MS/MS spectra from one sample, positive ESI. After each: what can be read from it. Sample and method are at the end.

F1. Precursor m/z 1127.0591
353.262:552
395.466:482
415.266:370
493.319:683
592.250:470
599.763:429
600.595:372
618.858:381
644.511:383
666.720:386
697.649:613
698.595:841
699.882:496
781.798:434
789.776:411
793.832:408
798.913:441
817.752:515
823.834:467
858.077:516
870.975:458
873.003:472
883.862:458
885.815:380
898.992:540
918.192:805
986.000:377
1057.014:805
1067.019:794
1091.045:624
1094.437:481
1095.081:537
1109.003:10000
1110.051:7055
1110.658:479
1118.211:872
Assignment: Tentative composition C73H140NO6+. This scan alone may not settle the call. Retention time: 1838 s.

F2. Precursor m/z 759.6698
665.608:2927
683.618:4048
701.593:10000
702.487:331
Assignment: Tentative formulas, best first: C45H91O8+ (86% of fragment height). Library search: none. Retention time: 1843 s.

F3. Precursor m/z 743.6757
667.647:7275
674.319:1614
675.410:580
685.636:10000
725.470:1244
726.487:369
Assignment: Tentative formulas, best first: C44H92N2O4P+ (60% of fragment height). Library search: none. Retention time: 2033 s.

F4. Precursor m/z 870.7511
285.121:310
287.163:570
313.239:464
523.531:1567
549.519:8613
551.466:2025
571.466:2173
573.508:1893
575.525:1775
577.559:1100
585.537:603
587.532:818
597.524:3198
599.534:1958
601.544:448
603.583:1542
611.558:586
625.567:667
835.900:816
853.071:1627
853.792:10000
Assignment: Tentative composition C55H100NO6+. Retention time: 1646 s.

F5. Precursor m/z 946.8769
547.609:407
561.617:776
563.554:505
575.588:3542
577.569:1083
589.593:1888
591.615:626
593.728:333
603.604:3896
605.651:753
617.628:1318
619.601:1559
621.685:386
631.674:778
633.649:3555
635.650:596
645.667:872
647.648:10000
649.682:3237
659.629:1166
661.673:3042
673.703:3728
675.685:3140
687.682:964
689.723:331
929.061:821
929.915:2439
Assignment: Tentative composition C60H116NO6+. Retention time: 1808 s.

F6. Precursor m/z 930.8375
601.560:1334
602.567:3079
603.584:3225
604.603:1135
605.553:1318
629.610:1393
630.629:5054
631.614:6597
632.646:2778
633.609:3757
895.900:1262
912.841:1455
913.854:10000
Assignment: Tentative composition C59H110NO6+. The selected precursor is its M+2 isotope peak. Retention time: 1709 s.

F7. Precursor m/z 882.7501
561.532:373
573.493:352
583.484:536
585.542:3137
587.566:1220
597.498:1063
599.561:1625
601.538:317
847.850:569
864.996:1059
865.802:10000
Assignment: Tentative composition C56H100NO6+. Some main peaks are unassigned, so the spectrum may be mixed. Retention time: 1614 s.

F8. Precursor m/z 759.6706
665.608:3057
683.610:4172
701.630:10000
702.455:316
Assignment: Tentative formulas, best first: C44H92N2O5P+ (88% of fragment height). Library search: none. Retention time: 1961 s.

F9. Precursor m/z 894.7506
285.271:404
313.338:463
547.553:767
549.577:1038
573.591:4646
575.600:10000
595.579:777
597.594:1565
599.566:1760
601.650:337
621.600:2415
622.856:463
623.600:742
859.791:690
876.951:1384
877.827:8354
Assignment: Tentative composition C57H100NO6+. Retention time: 1623 s.

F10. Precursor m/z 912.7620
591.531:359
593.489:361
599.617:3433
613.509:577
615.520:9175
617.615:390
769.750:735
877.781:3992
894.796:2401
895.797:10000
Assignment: Ion formula C57H102NO7+; adduct and structure open. This scan alone may not settle the call. Retention time: 1535 s.

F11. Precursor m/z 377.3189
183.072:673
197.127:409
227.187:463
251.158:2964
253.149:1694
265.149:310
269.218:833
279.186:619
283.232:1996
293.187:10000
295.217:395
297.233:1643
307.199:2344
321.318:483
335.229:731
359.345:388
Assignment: Ion formula C28H41+; adduct and structure open. This scan alone may not settle the call. Some main peaks are unassigned, so the spectrum may be mixed. Retention time: 1579 s.

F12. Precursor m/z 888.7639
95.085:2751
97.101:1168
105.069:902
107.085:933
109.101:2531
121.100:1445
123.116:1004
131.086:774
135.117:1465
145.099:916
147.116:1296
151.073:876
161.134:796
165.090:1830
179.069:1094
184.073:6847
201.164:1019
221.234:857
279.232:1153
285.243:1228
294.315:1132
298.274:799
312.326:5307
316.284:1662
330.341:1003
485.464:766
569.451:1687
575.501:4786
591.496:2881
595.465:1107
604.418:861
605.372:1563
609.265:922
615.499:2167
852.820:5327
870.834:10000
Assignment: Fragments with one fitting formula: 147.116 C11H15+, 135.117 C10H15+, 123.116 C9H15+, 121.100 C9H13+, 109.101 C8H13+, 107.085 C8H11+, 105.069 C8H9+, 97.101 C7H13+, 95.085 C7H11+. No confident formula. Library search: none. Retention time: 1558 s.

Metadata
Source given for the study: soil microbial community
Acquired on: LTQ Orbitrap Velos Pro
Study design: Arid grassland soil was dried at 45 C for 7 days to simulate summer drought, then wet to 19% water content. The soil lipidome was profiled over the first 180 min after wet-up, compared with the dry soil at 0 min.
This injection: time: 0 min after wet-up; material: arid grassland soil; treatment: dry soil, no rewetting; method: LC-MS/MS positive mode, reversed-phase lipidomics
Dataset: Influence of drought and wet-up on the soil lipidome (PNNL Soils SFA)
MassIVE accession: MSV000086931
